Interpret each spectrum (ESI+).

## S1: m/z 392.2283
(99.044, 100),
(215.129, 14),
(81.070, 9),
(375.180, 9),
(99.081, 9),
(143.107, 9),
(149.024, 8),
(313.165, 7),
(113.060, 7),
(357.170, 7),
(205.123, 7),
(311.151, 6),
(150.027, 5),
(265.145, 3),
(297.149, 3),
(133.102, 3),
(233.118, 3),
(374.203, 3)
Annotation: Ion formula probably C18H34NO8+. Elutes at 8.1 min.
Peak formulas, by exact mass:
- 313.165 = C16H25O6+
- 215.129 = C11H19O4+
- 205.123 = C13H17O2+
- 149.024 = C8H5O3+
- 143.107 = C8H15O2+
- 113.060 = C6H9O2+
- 99.081 = C6H11O+
- 99.044 = C5H7O2+
- 81.070 = C6H9+

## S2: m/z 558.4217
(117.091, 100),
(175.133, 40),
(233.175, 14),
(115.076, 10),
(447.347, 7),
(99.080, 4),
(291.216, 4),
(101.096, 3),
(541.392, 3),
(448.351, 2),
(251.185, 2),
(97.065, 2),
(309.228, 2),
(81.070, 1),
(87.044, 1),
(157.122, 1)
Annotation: [M+NH4]+ of C27H56O10; best candidate, uncertain: PPG (9), CC(O)COC(C)COC(C)COC(C)COC(C)COC(C)COC(C)COC(C)COC(C)CO. Elutes at 8.5 min.
Peak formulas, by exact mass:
- 233.175 = C12H25O4+
- 175.133 = C9H19O3+
- 117.091 = C6H13O2+
- 115.076 = C6H11O2+
- 99.080 = C6H11O+
Ranked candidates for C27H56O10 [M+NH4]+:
- PPG (9), CC(O)COC(C)COC(C)COC(C)COC(C)COC(C)COC(C)COC(C)COC(C)CO: 67%
- not listed: 33%

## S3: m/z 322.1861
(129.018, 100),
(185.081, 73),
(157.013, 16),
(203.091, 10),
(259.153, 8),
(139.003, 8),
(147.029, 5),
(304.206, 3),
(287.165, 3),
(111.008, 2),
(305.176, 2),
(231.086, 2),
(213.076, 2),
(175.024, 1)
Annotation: Tentatively 1,3-Dibutyl citrate, CCCCOC(=O)CC(O)(CC(=O)OCCCC)C(=O)O or a related isomer (C14H24O7, [M+NH4]+). Elutes at 8.6 min.
Peak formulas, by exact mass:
- 203.091 = C9H15O5+
- 157.013 = C6H5O5+
- 147.029 = C5H7O5+
- 129.018 = C5H5O4+
Ranked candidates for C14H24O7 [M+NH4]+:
- 1,3-Dibutyl citrate, CCCCOC(=O)CC(O)(CC(=O)OCCCC)C(=O)O: 28%
- 5-butoxy-3-butoxycarbonyl-3-hydroxy-5-oxopentanoic acid, CCCCOC(=O)CC(O)(CC(=O)O)C(=O)OCCCC: 9%
- not listed: 63%

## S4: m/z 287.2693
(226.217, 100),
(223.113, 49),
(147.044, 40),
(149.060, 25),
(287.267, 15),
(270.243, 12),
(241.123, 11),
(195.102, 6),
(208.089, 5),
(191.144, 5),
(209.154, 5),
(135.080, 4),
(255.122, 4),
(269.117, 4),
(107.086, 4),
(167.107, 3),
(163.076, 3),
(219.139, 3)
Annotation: Ion C16H35N2O2+, likely [M+H]+ of C16H34N2O2; structure open. Elutes at 8.2 min.

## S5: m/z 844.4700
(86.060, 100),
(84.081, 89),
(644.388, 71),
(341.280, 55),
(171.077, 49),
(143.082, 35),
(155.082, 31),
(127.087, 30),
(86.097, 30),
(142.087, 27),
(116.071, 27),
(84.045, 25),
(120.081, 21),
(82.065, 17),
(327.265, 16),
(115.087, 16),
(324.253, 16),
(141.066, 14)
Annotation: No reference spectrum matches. Formula: undetermined. Small ions: 171.077 C7H11N2O3+, 155.082 C7H11N2O2+, 143.082 C6H11N2O2+, 142.087 C7H12NO2+, 141.066 C6H9N2O2+, 127.087 C6H11N2O+, 120.081 C8H10N+, 116.071 C5H10NO2+, 115.087 C5H11N2O+, 86.097 C5H12N+, 86.060 C4H8NO+, 84.081 C5H10N+, 84.045 C4H6NO+, 82.065 C5H8N+. Commonly read as 120.081 (phenylalanine immonium), 86.097 (leucine or isoleucine immonium), 84.081 (lysine or pipecolate immonium), though other structures fit. Elutes at 8.0 min.

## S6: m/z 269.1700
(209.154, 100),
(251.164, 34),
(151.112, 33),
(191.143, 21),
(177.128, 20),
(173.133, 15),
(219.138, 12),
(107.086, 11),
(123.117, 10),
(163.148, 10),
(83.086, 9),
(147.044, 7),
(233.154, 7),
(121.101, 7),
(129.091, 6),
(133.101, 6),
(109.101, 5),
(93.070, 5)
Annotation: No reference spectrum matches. Formula: undetermined. Small ions: 163.148 C12H19+, 151.112 C10H15O+, 133.101 C10H13+, 123.117 C9H15+, 121.101 C9H13+, 109.101 C8H13+, 107.086 C8H11+, 83.086 C6H11+. Elutes at 8.8 min.

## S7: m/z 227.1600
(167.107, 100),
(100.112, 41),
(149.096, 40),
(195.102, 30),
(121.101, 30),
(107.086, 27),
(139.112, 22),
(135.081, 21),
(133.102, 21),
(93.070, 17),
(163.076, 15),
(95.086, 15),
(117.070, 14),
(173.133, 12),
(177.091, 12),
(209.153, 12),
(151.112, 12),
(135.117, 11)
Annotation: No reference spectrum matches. Formula: undetermined. Elutes at 8.2 min.

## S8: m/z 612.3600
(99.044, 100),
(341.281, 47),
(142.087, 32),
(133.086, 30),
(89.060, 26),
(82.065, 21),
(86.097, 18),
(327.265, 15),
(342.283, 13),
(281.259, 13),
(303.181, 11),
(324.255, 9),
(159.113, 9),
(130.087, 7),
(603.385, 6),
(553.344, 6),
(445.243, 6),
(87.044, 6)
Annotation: Ion formula probably C28H54NO13+. Elutes at 8.3 min.
Peak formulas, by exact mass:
- 324.255 = C19H34NO3+
- 303.181 = C15H27O6+
- 142.087 = C7H12NO2+
- 133.086 = C6H13O3+
- 130.087 = C6H12NO2+
- 99.044 = C5H7O2+
- 89.060 = C4H9O2+
- 87.044 = C4H7O2+
- 86.097 = C5H12N+
- 82.065 = C5H8N+
Ranked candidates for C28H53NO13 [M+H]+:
- C=CC(=O)OCCOCCOCCOCCOCCOCCOCCOCCOCCOCCNC(=O)OC(C)(C)C: 16%
- not listed: 84%

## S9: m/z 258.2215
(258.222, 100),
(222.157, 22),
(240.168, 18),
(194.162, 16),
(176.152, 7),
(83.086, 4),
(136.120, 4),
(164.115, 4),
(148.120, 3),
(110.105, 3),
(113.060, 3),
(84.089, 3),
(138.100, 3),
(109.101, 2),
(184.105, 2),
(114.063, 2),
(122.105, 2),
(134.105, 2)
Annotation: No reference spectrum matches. Formula: undetermined. Small ions: 109.101 C8H13+, 83.086 C6H11+. Elutes at 8.4 min.

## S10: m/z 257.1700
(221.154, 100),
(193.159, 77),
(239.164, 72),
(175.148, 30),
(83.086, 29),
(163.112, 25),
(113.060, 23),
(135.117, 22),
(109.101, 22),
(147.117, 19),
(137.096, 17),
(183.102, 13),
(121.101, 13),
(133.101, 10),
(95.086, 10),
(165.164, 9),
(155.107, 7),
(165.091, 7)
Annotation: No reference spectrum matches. Formula: undetermined. Small ions: 165.164 C12H21+, 137.096 C9H13O+, 135.117 C10H15+, 121.101 C9H13+, 109.101 C8H13+, 95.086 C7H11+, 83.086 C6H11+. Elutes at 8.3 min.

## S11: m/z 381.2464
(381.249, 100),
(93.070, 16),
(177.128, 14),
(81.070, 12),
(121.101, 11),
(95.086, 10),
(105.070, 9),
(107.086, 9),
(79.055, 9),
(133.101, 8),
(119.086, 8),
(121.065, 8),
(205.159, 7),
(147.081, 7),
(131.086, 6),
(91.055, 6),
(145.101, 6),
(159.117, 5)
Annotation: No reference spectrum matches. Ranked ion formulas (unconfirmed): C22H37O3S+ (100% of fragment height). If C22H37O3S+: main product ions: 205.159 C14H21O+, 177.128 C12H17O+, 159.117 C12H15+, 147.081 C10H11O+, 145.101 C11H13+, 133.101 C10H13+, 131.086 C10H11+, 121.101 C9H13+, 121.065 C8H9O+, 119.086 C9H11+, 107.086 C8H11+, 105.070 C8H9+, 95.086 C7H11+, 93.070 C7H9+, 91.055 C7H7+, 81.070 C6H9+, 79.055 C6H7+. Elutes at 8.1 min.

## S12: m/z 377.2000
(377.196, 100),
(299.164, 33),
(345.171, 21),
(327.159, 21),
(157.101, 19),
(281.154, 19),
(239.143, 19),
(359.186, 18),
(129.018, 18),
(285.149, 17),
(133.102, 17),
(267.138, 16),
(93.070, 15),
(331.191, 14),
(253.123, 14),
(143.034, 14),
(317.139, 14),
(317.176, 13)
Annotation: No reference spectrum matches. Formula: undetermined. Small ions: 157.101 C12H13+, 143.034 C6H7O4+, 133.102 C10H13+, 129.018 C5H5O4+, 93.070 C7H9+. Elutes at 8.2 min.

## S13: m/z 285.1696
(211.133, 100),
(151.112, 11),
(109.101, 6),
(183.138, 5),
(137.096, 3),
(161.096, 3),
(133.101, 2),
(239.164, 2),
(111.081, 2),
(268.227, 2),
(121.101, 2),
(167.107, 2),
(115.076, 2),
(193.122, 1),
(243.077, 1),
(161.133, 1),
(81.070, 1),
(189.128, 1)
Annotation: Ion C15H25O5+, likely [M+H]+ of C15H24O5; structure open. Elutes at 8.3 min.
Peak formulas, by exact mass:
- 211.133 = C12H19O3+
- 183.138 = C11H19O2+
- 151.112 = C10H15O+
- 109.101 = C8H13+

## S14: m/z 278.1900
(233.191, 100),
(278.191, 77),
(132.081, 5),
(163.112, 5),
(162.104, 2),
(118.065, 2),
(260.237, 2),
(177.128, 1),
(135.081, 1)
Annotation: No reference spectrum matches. Formula: undetermined. Small ions: 132.081 C9H10N+. Elutes at 8.3 min.

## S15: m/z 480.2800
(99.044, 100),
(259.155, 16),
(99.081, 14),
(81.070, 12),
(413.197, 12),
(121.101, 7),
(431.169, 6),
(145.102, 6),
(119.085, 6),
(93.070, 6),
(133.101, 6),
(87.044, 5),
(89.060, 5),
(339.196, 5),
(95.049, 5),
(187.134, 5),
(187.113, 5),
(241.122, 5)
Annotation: Ion C22H42NO10+, likely [M+NH4]+ of C22H38O10; structure open. A better scan would help confirm this. Elutes at 8.2 min.
Peak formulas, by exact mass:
- 259.155 = C13H23O5+
- 187.134 = C10H19O3+
- 187.113 = C13H15O+
- 145.102 = C11H13+
- 133.101 = C10H13+
- 121.101 = C9H13+
- 119.085 = C9H11+
- 99.081 = C6H11O+
- 99.044 = C5H7O2+
- 95.049 = C6H7O+
- 93.070 = C7H9+
- 89.060 = C4H9O2+
- 87.044 = C4H7O2+
- 81.070 = C6H9+

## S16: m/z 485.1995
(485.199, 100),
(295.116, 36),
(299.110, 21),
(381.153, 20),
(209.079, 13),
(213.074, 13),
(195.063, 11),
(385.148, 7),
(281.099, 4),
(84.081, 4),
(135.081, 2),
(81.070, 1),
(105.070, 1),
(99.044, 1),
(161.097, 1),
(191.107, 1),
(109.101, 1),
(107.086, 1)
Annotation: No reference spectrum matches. Formula: undetermined. Small ions: 135.081 C9H11O+, 84.081 C5H10N+. Elutes at 8.5 min.

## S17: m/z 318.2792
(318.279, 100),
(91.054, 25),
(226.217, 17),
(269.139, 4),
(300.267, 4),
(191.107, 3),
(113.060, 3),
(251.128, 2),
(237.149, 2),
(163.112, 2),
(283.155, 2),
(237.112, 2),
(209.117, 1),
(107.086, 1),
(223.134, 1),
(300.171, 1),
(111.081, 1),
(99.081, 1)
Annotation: The ion is C21H36NO+. A better scan would help confirm this. Elutes at 8.2 min.
Peak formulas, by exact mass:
- 318.279 = precursor
- 226.217 = C14H28NO+
- 163.112 = C11H15O+
- 107.086 = C8H11+
- 91.054 = C7H7+

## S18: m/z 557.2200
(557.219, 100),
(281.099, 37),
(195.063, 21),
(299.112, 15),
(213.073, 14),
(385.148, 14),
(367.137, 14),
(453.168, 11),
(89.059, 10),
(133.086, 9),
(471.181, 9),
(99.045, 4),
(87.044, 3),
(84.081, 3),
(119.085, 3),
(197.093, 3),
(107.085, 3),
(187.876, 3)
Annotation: Likely CC(O)CC(=O)OC(C)CC(=O)OC(C)CC(=O)OC(C)CC(=O)OC(C)CC(=O)OC(C)CC(=O)O (C24H38O13, [M+Na]+). Elutes at 8.1 min.
Peak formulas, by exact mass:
- 557.219 = precursor
- 385.148 = C16H26NaO9+
- 367.137 = C16H24NaO8+
- 281.099 = C12H18NaO6+
- 213.073 = C8H14NaO5+
- 195.063 = C8H12NaO4+
- 133.086 = C6H13O3+ from *C(C)OC(=O)CC(C)O
- 119.085 = C9H11+
- 107.085 = C8H11+
- 99.045 = C5H7O2+
- 89.059 = C4H9O2+
- 87.044 = C4H7O2+
Ranked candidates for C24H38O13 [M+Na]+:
- CC(O)CC(=O)OC(C)CC(=O)OC(C)CC(=O)OC(C)CC(=O)OC(C)CC(=O)OC(C)CC(=O)O: 77%
- not listed: 23%

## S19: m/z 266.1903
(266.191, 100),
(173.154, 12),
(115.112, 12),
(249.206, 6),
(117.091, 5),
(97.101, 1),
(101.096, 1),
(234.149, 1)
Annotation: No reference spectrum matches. Formula: undetermined. Small ions: 173.154 C10H21O2+, 117.091 C6H13O2+, 115.112 C7H15O+. Elutes at 8.0 min.

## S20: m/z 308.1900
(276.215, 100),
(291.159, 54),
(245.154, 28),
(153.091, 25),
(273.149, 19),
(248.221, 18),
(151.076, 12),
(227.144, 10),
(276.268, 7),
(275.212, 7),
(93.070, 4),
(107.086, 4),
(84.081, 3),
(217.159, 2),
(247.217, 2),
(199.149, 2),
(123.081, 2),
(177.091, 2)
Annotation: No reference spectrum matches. Formula: undetermined. Elutes at 8.1 min.

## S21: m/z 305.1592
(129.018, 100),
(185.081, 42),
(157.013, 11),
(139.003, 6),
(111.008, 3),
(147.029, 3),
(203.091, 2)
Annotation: Tentatively 5-butoxy-3-butoxycarbonyl-3-hydroxy-5-oxopentanoic acid, CCCCOC(=O)CC(O)(CC(=O)O)C(=O)OCCCC or a related isomer (C14H24O7, [M+H]+). Elutes at 8.6 min.
Peak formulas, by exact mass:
- 185.081 = C9H13O4+
- 157.013 = C6H5O5+
- 129.018 = C5H5O4+
Ranked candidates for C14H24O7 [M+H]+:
- 5-butoxy-3-butoxycarbonyl-3-hydroxy-5-oxopentanoic acid, CCCCOC(=O)CC(O)(CC(=O)O)C(=O)OCCCC: 19%
- 1,3-Dibutyl citrate, CCCCOC(=O)CC(O)(CC(=O)OCCCC)C(=O)O: 19%
- CCCCOC(=O)CC(O)(CC(=O)OCC)C(=O)OCC: 3%
- not listed: 59%

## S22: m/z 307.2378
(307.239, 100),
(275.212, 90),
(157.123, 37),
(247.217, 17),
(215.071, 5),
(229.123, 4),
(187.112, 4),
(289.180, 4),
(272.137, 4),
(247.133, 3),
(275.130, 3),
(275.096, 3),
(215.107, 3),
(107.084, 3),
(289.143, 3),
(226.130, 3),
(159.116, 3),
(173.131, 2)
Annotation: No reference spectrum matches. Ranked ion formulas (unconfirmed): C18H31N2O2+ (39% of fragment height). Losses from the precursor: CH4O to 275.212, C2H4O2 to 247.217. Small ions: 157.123 C9H17O2+. Elutes at 8.2 min.

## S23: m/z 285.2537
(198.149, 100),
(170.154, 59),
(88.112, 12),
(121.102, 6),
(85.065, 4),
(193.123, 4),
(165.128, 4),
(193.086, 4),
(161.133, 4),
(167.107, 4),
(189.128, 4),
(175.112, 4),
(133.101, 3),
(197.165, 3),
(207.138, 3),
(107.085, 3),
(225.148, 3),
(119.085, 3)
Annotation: [M+H]+ of C16H32N2O2; best candidate, uncertain: N,N'-dipentylhexanediamide, CCCCCNC(=O)CCCCC(=O)NCCCCC. Likely class: Fatty Acyls. Elutes at 8.1 min.
Peak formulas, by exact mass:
- 198.149 = C11H20NO2+
- 170.154 = C10H20NO+
- 121.102 = C9H13+
- 88.112 = C5H14N+
- 85.065 = C5H9O+
Ranked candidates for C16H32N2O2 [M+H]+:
- N,N'-dipentylhexanediamide, CCCCCNC(=O)CCCCC(=O)NCCCCC: 55%
- N,N'-bis(3-methylbutyl)hexanediamide, CC(C)CCNC(=O)CCCCC(=O)NCCC(C)C: 6%
- not listed: 39%

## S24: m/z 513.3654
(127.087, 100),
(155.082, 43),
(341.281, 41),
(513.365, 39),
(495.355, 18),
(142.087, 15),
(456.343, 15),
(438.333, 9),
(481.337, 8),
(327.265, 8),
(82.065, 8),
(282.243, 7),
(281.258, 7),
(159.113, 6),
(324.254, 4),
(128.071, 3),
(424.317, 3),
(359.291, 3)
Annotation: Ion C26H49N4O6+, likely [M+H]+ of C26H48N4O6; structure open. Elutes at 8.4 min.
Peak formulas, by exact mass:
- 513.365 = precursor
- 495.355 = C26H47N4O5+
- 456.343 = C24H46N3O5+
- 438.333 = C24H44N3O4+
- 341.281 = C19H37N2O3+
- 327.265 = C18H35N2O3+
- 324.254 = C19H34NO3+
- 282.243 = C17H32NO2+
- 281.258 = C17H33N2O+
- 159.113 = C7H15N2O2+
- 155.082 = C7H11N2O2+
- 142.087 = C7H12NO2+
- 127.087 = C6H11N2O+
- 82.065 = C5H8N+

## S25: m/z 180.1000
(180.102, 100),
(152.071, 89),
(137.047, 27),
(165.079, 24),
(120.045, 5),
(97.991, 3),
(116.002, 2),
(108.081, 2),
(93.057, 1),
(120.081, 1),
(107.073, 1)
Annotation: Ion C10H14NO2+, likely [M+H]+ of C10H13NO2; structure open. Elutes at 8.1 min.
Peak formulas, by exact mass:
- 180.102 = precursor
- 165.079 = C9H11NO2+•
- 152.071 = C8H10NO2+
- 137.047 = C7H7NO2+•
- 120.045 = C7H6NO+

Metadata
Source given for the study: environmental samples
MS platform: Q Exactive
Study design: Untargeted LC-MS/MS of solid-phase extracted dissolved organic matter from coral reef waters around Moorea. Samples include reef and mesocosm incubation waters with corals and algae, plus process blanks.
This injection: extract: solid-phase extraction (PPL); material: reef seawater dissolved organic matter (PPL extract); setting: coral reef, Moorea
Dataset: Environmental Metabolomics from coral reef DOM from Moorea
